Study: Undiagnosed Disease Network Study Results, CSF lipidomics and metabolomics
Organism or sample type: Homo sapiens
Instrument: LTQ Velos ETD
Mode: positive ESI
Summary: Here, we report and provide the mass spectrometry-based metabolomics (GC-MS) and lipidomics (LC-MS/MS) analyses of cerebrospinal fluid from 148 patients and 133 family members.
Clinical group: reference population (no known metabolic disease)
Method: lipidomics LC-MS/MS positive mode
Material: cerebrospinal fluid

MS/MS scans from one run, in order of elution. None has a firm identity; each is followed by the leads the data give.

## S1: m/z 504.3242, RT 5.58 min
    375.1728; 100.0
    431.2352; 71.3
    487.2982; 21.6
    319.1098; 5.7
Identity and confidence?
Best ion formula, uncertain: C29H47NO4P+.
Peaks:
319.1098: C17H20O4P+ loss of C12H27N
375.1728: C21H28O4P+ loss of C8H19N
431.2352: C25H36O4P+ loss of C4H11N
487.2982: C29H44O4P+ loss of NH3
Structure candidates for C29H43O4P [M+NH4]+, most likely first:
CC(C)(C)c1cc2c(c(C(C)(C)C)c1)OP(=O)(O)Oc1c(cc(C(C)(C)C)cc1C(C)(C)C)C2, p=0.47
other, p=0.53

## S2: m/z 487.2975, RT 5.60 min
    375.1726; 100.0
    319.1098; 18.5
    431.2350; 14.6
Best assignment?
[M+H]+ of C29H43O4P; best candidate, uncertain: CC(C)(C)c1cc2c(c(C(C)(C)C)c1)OP(=O)(O)Oc1c(cc(C(C)(C)C)cc1C(C)(C)C)C2. Likely class: Organic phosphoric acids and derivatives.
Peaks:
319.1098: C17H20O4P+ loss of C12H24
375.1726: C21H28O4P+ loss of C8H16
431.2350: C25H36O4P+ loss of C4H8
Structure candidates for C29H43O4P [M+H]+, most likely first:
CC(C)(C)c1cc2c(c(C(C)(C)C)c1)OP(=O)(O)Oc1c(cc(C(C)(C)C)cc1C(C)(C)C)C2, p=0.54
CC(C)(C)c1ccc2c(C(C)(C)C)c1Cc1c(C(C)(C)C)ccc(c1C(C)(C)C)OP(=O)(O)O2, p=0.04
COP1(=O)Oc2c(cc(C(C)(C)C)cc2C(C)(C)C)-c2cc(C(C)(C)C)cc(C(C)(C)C)c2O1, p=0.04
CC(C)(C)c1cc2c(c(C(C)(C)C)c1)Cc1c(cc(C(C)(C)C)cc1C(C)(C)C)OP(=O)(O)O2, p=0.04
other, p=0.34

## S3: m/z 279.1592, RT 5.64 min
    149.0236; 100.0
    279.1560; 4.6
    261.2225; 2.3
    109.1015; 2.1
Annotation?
[M+H]+ of C16H22O4; a weak lead is Dibutyl phthalate, CCCCOC(=O)c1ccccc1C(=O)OCCCC or something close to it. Likely class: Benzene and substituted derivatives.
Peaks:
149.0236: C8H5O3+ loss of C8H18O
Structure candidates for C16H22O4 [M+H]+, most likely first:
Dibutyl phthalate, CCCCOC(=O)c1ccccc1C(=O)OCCCC, p=0.52
Diisobutyl phthalate, CC(C)COC(=O)c1ccccc1C(=O)OCC(C)C, p=0.07
MEHP, CCCCC(CC)COC(=O)c1ccccc1C(=O)O, p=0.05
other, p=0.36

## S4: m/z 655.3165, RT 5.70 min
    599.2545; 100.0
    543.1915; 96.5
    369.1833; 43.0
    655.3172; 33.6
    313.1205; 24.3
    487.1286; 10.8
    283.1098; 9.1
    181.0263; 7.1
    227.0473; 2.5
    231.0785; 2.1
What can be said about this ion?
Candidate ion formulas, none certain: C40H44N2NaO5+ 0.22. Precursor loses C4H8 to 599.2545.

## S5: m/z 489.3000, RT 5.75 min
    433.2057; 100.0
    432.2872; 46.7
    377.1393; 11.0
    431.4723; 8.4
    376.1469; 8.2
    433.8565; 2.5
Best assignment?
Best ion formula, uncertain: C29H44O4P+. What was isolated is the M+2 isotope of that ion.

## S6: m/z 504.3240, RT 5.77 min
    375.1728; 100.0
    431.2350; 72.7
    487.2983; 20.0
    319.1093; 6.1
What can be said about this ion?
Best ion formula, uncertain: C29H47NO4P+.
Peaks:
319.1093: C17H20O4P+ loss of C12H27N
375.1728: C21H28O4P+ loss of C8H19N
431.2350: C25H36O4P+ loss of C4H11N
487.2983: C29H44O4P+ loss of NH3
Structure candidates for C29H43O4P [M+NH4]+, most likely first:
CC(C)(C)c1cc2c(c(C(C)(C)C)c1)OP(=O)(O)Oc1c(cc(C(C)(C)C)cc1C(C)(C)C)C2, p=0.47
other, p=0.53

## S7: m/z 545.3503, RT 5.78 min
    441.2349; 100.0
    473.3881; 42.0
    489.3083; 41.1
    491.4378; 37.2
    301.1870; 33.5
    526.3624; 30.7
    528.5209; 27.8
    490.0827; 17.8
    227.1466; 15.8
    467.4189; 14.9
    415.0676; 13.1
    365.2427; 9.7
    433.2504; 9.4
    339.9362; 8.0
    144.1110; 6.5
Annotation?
Best ion formula, uncertain: C31H50N2O4P+. Another ion of the same compound would help confirm this. Some main peaks are unassigned, so the spectrum may be mixed.

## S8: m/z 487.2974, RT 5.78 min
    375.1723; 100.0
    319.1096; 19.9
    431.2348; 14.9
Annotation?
[M+H]+ of C29H43O4P; best candidate, uncertain: CC(C)(C)c1cc2c(c(C(C)(C)C)c1)OP(=O)(O)Oc1c(cc(C(C)(C)C)cc1C(C)(C)C)C2. Likely class: Organic phosphoric acids and derivatives.
Peaks:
319.1096: C17H20O4P+ loss of C12H24
375.1723: C21H28O4P+ loss of C8H16
431.2348: C25H36O4P+ loss of C4H8
Structure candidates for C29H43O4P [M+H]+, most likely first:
CC(C)(C)c1cc2c(c(C(C)(C)C)c1)OP(=O)(O)Oc1c(cc(C(C)(C)C)cc1C(C)(C)C)C2, p=0.54
CC(C)(C)c1ccc2c(C(C)(C)C)c1Cc1c(C(C)(C)C)ccc(c1C(C)(C)C)OP(=O)(O)O2, p=0.04
COP1(=O)Oc2c(cc(C(C)(C)C)cc2C(C)(C)C)-c2cc(C(C)(C)C)cc(C(C)(C)C)c2O1, p=0.04
CC(C)(C)c1cc2c(c(C(C)(C)C)c1)Cc1c(cc(C(C)(C)C)cc1C(C)(C)C)OP(=O)(O)O2, p=0.04
other, p=0.34

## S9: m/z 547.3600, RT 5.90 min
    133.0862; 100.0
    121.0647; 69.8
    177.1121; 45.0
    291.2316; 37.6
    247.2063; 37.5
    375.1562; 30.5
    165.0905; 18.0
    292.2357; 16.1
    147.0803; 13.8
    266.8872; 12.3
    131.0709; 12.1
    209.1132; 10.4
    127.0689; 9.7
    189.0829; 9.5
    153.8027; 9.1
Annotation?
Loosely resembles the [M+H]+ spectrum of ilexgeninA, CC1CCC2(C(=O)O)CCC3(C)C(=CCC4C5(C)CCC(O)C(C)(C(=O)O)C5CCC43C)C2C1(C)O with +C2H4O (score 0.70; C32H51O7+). Candidate ion formulas, none certain: C27H51N2O9+ 0.10.

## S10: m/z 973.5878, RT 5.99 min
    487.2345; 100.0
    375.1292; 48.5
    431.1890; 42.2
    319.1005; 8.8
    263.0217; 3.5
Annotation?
Best ion formula, uncertain: C58H87O8P2+. A better scan would help confirm this.

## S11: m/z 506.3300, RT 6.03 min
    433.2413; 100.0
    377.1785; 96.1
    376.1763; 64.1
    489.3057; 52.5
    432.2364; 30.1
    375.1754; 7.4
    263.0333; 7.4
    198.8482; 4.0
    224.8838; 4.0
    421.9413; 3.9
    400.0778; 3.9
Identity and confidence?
Best ion formula, uncertain: C29H47NO4P+. What was isolated is the M+2 isotope of that ion.

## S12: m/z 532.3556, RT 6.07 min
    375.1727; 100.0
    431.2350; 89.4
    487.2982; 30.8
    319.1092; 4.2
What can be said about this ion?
Candidate ion formulas, none certain: C31H51NO4P+ 0.17. Precursor loses C2H7N to 487.2982.

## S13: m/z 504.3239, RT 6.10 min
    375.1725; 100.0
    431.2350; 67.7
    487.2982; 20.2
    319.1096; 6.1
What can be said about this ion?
Best ion formula, uncertain: C29H47NO4P+.
Peaks:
319.1096: C17H20O4P+ loss of C12H27N
375.1725: C21H28O4P+ loss of C8H19N
431.2350: C25H36O4P+ loss of C4H11N
487.2982: C29H44O4P+ loss of NH3
Structure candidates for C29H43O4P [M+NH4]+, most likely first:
CC(C)(C)c1cc2c(c(C(C)(C)C)c1)OP(=O)(O)Oc1c(cc(C(C)(C)C)cc1C(C)(C)C)C2, p=0.47
other, p=0.53

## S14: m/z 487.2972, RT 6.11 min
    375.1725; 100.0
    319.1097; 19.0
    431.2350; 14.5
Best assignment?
[M+H]+ of C29H43O4P; best candidate, uncertain: CC(C)(C)c1cc2c(c(C(C)(C)C)c1)OP(=O)(O)Oc1c(cc(C(C)(C)C)cc1C(C)(C)C)C2. Likely class: Organic phosphoric acids and derivatives.
Peaks:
319.1097: C17H20O4P+ loss of C12H24
375.1725: C21H28O4P+ loss of C8H16
431.2350: C25H36O4P+ loss of C4H8
Structure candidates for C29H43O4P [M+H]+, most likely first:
CC(C)(C)c1cc2c(c(C(C)(C)C)c1)OP(=O)(O)Oc1c(cc(C(C)(C)C)cc1C(C)(C)C)C2, p=0.54
CC(C)(C)c1ccc2c(C(C)(C)C)c1Cc1c(C(C)(C)C)ccc(c1C(C)(C)C)OP(=O)(O)O2, p=0.04
COP1(=O)Oc2c(cc(C(C)(C)C)cc2C(C)(C)C)-c2cc(C(C)(C)C)cc(C(C)(C)C)c2O1, p=0.04
CC(C)(C)c1cc2c(c(C(C)(C)C)c1)Cc1c(cc(C(C)(C)C)cc1C(C)(C)C)OP(=O)(O)O2, p=0.04
other, p=0.34

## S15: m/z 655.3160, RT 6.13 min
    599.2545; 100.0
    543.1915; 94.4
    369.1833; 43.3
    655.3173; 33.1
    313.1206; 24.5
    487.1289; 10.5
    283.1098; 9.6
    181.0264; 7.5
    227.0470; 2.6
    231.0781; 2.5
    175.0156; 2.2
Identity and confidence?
Candidate ion formulas, none certain: C40H44N2NaO5+ 0.21. Precursor loses C4H8 to 599.2545.
